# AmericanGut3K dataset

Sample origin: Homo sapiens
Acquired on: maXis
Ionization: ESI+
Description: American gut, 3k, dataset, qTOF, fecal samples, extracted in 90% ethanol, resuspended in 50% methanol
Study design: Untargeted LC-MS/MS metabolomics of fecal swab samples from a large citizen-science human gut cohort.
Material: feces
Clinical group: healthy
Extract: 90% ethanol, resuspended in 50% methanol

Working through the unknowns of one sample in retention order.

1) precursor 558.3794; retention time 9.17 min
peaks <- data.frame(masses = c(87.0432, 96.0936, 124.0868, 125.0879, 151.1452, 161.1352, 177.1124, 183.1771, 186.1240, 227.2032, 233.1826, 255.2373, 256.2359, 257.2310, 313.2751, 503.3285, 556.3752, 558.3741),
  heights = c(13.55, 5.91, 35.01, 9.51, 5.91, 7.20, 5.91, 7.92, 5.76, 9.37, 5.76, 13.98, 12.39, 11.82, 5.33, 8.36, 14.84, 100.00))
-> By mass alone: 87.0432 C4H7O2+. No confident formula. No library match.

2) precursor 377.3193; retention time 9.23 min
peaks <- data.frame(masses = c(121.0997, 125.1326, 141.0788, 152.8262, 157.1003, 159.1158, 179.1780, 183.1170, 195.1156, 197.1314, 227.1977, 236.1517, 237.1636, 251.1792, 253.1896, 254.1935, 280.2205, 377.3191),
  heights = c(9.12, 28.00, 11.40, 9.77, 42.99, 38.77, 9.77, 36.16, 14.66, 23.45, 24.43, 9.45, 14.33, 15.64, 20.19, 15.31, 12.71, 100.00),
  ion = c(NA, "C9H17+", NA, NA, "C12H13+", "C12H15+", "C13H23+ loss of C15H18", "C14H15+ loss of C14H26", "C15H15+ loss of C13H26", "C15H17+ loss of C13H24", NA, NA, "C18H21+ loss of C10H20", "C19H23+ loss of C9H18", NA, NA, NA, "precursor"))
-> Tentative composition C28H41+.
Structure candidates, most likely first: 1alpha-hydroxyvitamin D2, C=C1C(=CC=C2CCCC3(C)C2CCC3C(C)C=CC(C)C(C)C)CC(O)CC1O as [M+H-2H2O]+, p=0.30 | Cc1c2c(cc3c1CCC1(C)C(C(C)C=CC(C)C(C)C)=CCC31)CCCC2 as [M+H]+, p=0.05 | CC1=C(C=CC2=CCCC3(C)C2CCC3C(C)C=CC(C)C(C)C)CC(O)CC1O as [M+H-2H2O]+, p=0.04 | CC(C)C(C)C=CC(C)C1CCC2C3=C=C=C4C=CCCC4(C)C3CCC21C as [M+H]+, p=0.03 | none of these, p=0.58

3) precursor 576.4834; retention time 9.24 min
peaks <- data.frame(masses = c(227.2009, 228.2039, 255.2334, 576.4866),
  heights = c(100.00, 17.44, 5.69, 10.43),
  ion = c("C14H27O2+", NA, NA, "precursor"))
-> Tentative composition C32H66NO7+. A better scan would help confirm this.

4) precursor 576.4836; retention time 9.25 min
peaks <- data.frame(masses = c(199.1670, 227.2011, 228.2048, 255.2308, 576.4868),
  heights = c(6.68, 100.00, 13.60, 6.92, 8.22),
  ion = c(NA, "C14H27O2+", NA, "C16H31O2+", "precursor"))
-> Tentative composition C32H66NO7+. A better scan would help confirm this.

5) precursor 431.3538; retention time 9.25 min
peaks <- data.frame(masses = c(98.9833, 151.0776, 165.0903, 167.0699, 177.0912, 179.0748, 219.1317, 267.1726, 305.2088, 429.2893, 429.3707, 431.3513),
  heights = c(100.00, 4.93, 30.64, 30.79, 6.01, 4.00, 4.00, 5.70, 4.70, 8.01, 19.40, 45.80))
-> Tentative composition C28H47O3+. A better scan would help confirm this. Some main peaks are unassigned, so the spectrum may be mixed.

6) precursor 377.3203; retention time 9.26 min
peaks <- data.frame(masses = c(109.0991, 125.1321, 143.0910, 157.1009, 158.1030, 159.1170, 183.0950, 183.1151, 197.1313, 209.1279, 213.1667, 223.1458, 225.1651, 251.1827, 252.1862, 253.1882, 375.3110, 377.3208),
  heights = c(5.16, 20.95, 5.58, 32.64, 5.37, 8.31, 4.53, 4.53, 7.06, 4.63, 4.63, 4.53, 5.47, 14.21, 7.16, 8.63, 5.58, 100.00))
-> Tentative composition C28H41+.

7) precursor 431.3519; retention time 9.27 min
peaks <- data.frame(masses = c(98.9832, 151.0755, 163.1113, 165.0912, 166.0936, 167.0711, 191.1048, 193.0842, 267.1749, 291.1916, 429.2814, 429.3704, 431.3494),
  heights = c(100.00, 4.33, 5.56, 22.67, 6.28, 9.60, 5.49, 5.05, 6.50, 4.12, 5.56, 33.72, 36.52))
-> Tentative composition C28H47O3+. A better scan would help confirm this. Some main peaks are unassigned, so the spectrum may be mixed.

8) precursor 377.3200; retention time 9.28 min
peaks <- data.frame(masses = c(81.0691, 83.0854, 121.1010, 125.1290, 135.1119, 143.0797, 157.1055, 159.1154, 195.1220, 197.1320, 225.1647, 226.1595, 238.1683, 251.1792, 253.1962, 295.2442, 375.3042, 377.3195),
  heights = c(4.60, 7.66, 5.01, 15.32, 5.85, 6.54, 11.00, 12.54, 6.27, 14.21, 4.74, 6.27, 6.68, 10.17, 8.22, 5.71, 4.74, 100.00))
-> Tentative composition C28H41+. A better scan would help confirm this.

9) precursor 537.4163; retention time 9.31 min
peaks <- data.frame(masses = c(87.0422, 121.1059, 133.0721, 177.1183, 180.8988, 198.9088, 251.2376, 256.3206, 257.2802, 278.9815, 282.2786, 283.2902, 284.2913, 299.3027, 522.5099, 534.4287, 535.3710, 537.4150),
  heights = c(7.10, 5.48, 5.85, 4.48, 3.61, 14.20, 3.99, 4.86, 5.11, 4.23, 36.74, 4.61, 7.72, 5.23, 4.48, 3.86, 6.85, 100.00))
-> No confident formula. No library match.

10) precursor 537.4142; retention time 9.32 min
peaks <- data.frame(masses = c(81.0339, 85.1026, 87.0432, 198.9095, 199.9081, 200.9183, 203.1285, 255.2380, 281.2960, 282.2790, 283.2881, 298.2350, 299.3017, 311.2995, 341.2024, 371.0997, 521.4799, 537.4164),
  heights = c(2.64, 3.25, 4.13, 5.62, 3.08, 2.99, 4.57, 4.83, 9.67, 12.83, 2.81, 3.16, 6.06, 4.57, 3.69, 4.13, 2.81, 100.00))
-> By mass alone: 87.0432 C4H7O2+, 81.0339 C5H5O+. No confident formula. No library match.

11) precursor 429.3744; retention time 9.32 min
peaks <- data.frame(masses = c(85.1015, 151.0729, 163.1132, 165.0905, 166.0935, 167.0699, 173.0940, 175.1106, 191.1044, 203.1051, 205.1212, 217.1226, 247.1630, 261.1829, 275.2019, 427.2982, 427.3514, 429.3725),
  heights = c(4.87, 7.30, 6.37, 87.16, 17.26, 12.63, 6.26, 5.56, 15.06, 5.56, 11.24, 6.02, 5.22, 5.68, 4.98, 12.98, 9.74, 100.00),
  ion = c("C6H13+", NA, NA, "C10H13O2+", NA, NA, NA, "C12H15O+", NA, "C13H15O2+", "C13H17O2+", "C14H17O2+", NA, "C17H25O2+ loss of C12H24", NA, NA, NA, "precursor"))
-> Tentative composition C29H49O2+.

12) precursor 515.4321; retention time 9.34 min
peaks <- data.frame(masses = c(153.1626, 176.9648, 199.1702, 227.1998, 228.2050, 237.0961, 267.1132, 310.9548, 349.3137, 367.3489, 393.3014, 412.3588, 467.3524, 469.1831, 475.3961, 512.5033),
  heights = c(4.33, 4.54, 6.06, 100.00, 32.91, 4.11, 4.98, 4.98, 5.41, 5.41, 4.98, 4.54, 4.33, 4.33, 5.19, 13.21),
  ion = c("C11H21+", NA, NA, "C14H27O2+", NA, NA, NA, NA, NA, NA, NA, NA, NA, NA, "C27H55O6+ loss of C3H4", NA))
-> Ion C30H59O6+, likely [M+H]+ of C30H58O6; structure open. A better scan would help confirm this.
Structure candidates for C30H58O6 [M+H]+, most likely first: 2-[2-(2-dodecanoyloxyethoxy)ethoxy]ethyl dodecanoate, CCCCCCCCCCCC(=O)OCCOCCOCCOC(=O)CCCCCCCCCCC, p=0.36 | none of these, p=0.64

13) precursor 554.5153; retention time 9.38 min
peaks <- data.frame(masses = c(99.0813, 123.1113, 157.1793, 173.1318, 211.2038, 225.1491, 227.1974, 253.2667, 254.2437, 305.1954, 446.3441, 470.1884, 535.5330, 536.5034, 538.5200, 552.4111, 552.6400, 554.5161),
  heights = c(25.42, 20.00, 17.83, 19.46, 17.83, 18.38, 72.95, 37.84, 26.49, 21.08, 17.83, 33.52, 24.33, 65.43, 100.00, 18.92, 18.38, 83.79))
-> Tentative composition C34H68NO4+.

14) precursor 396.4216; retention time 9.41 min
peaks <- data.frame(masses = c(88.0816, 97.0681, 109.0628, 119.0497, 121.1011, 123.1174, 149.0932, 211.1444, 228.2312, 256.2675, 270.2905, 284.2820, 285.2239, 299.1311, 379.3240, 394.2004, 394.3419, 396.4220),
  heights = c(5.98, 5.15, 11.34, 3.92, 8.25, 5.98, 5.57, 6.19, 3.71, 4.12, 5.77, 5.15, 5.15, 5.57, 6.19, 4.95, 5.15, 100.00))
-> Tentative composition C26H54NO+. A better scan would help confirm this.

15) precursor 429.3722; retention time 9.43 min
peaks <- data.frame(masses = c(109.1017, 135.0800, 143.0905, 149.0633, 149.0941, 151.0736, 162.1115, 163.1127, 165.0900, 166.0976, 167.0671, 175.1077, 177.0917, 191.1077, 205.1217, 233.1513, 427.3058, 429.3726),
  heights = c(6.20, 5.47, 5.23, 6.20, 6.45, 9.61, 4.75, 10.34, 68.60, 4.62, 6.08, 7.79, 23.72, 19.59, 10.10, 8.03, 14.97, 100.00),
  ion = c("C8H13+", "C9H11O+", NA, NA, NA, NA, NA, NA, "C10H13O2+", NA, NA, NA, "C11H13O2+", NA, "C13H17O2+", NA, NA, "precursor"))
-> The ion is C29H49O2+. A better scan would help confirm this.
